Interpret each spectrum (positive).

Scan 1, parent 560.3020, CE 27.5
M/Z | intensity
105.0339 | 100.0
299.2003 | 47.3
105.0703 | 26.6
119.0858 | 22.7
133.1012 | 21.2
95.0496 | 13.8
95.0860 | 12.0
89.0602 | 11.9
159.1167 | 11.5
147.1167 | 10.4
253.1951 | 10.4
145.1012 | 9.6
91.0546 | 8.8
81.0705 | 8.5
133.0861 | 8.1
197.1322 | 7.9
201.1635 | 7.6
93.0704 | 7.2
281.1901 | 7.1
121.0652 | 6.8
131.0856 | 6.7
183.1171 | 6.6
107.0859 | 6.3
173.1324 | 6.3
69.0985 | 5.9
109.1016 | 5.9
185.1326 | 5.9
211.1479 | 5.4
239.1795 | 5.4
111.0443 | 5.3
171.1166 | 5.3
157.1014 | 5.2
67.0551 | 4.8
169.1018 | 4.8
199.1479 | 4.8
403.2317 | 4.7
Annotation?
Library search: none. Tentative formulas, best first: C34H42NO6+, score 0.25. By mass alone: 133.1012 C10H13+, 119.0858 C9H11+, 105.0703 C8H9+.

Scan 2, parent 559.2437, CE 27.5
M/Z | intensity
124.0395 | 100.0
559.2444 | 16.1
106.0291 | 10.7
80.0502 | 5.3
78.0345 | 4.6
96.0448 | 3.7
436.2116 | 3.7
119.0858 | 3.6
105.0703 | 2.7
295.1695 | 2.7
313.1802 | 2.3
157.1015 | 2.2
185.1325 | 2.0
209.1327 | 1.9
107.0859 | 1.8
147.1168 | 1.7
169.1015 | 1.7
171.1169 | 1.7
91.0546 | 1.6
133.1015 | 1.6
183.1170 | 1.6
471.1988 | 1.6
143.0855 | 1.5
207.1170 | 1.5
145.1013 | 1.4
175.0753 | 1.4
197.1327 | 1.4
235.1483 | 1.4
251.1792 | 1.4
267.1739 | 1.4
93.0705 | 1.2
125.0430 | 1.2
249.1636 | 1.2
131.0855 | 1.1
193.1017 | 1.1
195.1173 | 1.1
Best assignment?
C32H35N2O7+; most likely C32H34N2O7 as [M+H]+. No structure assigned. Likely class: Prenol lipids.
Structure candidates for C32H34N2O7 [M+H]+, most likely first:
- Scutebarbatine A, CC1=CCCC2C1(C)C(OC(=O)c1cccnc1)C(OC(=O)c1cccnc1)C(C)(O)C2(C)C=CC1=CC(=O)OC1, p=0.36
- none of these, p=0.64

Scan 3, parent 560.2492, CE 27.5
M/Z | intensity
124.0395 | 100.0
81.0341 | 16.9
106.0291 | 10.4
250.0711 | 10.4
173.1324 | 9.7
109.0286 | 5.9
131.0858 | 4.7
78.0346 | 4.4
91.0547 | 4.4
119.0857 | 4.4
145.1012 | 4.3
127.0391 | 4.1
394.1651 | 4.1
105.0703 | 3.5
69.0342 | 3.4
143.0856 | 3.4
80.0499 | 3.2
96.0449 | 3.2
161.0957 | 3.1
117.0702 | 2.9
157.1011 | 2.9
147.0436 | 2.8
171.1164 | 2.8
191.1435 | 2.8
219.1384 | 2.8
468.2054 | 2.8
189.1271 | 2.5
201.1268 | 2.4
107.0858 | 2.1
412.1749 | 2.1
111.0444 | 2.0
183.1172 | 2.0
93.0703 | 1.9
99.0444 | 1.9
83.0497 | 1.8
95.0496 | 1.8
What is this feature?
Main product ions: 124.0395 C6H6NO2+, 81.0341 C5H5O+. C29H38NO10+; most likely C29H37NO10 as [M+H]+. No structure assigned.

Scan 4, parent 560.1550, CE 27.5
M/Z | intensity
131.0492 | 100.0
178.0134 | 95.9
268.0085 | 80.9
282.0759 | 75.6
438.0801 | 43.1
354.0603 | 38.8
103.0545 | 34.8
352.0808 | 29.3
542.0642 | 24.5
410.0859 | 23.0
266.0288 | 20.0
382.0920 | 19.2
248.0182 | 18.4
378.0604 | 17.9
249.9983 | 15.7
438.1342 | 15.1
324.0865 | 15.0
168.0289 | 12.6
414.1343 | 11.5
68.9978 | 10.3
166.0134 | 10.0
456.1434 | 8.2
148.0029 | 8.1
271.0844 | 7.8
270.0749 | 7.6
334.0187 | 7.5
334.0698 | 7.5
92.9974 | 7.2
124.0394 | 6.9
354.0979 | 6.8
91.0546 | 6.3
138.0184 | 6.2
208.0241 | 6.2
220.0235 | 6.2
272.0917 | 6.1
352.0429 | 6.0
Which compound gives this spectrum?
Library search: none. Tentative formulas, best first: C22H30N3O12S+, score 0.56. If right, neutral C22H29N3O12S, [M+H]+. By mass alone: 124.0394 C6H6NO2+, 103.0545 C8H7+, 91.0546 C7H7+.

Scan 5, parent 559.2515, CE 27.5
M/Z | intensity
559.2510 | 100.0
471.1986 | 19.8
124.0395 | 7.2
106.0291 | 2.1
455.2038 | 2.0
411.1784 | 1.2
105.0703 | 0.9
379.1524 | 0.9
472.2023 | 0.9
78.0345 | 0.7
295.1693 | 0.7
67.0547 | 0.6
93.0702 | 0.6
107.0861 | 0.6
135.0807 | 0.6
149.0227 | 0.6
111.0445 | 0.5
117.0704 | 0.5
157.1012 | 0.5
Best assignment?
Peaks explained: 471.1986 C24H32NaO8+, 455.2038 C24H32NaO7+, 411.1784 C22H28NaO6+. Best ion formula, uncertain: C28H40NaO10+.
Structure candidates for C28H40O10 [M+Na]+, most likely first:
- CC(=O)OC1C(C)C(C)(CCC2CCOC2=O)C2CC(OC(=O)C(C)C)CC3(CO3)C2(C=O)C1OC(C)=O, p=0.35
- CC(=O)OCC12C(OC(=O)C(C)C)CC3(C)OC4(COC(=O)C4)CC(OC(C)=O)C3(C)C1CCCC21CO1, p=0.07
- none of these, p=0.58

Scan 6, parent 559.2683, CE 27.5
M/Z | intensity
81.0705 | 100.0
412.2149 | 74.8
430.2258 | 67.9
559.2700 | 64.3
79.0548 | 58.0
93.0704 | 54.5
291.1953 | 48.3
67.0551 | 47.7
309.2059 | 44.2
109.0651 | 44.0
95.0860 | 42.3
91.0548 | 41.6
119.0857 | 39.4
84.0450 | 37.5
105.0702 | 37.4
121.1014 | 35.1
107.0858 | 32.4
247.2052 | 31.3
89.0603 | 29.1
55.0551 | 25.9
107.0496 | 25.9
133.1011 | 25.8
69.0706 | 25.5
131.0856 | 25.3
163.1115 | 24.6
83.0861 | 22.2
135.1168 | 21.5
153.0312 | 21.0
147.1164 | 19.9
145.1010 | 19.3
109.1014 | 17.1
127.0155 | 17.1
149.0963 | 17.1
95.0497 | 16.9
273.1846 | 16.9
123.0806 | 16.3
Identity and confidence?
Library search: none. No formula scored well. Mass differences fit C5H7NO3 to 430.2258. By mass alone: 93.0704 C7H9+, 81.0705 C6H9+, 79.0548 C6H7+.

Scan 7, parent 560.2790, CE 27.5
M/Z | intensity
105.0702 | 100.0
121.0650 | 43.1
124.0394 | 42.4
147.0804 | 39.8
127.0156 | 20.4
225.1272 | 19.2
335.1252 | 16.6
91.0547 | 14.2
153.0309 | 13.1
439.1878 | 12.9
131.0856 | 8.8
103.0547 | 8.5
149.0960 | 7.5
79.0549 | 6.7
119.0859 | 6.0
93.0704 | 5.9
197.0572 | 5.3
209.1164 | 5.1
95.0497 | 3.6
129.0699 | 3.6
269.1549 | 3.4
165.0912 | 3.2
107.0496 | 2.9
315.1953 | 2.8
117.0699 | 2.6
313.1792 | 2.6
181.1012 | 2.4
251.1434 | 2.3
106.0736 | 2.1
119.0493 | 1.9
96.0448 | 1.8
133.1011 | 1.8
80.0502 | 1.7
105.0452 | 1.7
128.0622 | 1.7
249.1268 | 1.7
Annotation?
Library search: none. No formula scored well. By mass alone: 124.0394 C6H6NO2+, 121.0650 C8H9O+, 105.0702 C8H9+.

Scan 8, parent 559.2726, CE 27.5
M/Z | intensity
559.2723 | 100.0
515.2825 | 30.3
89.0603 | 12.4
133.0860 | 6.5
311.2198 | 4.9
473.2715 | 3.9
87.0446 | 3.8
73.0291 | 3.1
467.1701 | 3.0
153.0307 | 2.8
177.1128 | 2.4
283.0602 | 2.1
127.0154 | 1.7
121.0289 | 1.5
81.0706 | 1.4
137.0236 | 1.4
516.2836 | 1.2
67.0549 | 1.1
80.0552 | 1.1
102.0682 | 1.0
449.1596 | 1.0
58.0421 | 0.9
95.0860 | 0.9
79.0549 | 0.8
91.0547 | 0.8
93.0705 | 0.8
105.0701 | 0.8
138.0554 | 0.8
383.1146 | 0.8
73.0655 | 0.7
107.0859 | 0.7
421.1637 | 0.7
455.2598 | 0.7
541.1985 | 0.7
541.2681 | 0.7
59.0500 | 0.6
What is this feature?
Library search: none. Tentative formulas, best first: C25H44NaO12+, score 0.44. Mass differences fit CO2 to 515.2825, C3H2O3 to 473.2715. By mass alone: 133.0860 C6H13O3+, 89.0603 C4H9O2+, 87.0446 C4H7O2+. Often a marker: 133.0860 (polyethylene glycol unit), 89.0603 (polyethylene glycol unit); isomers are possible.

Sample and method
Organism listed for the study: Scutellaria barbata
Instrument: Q Exactive
Study: Reference metabolome of Scutellaria barbata, several tissues, redundant spectra removed
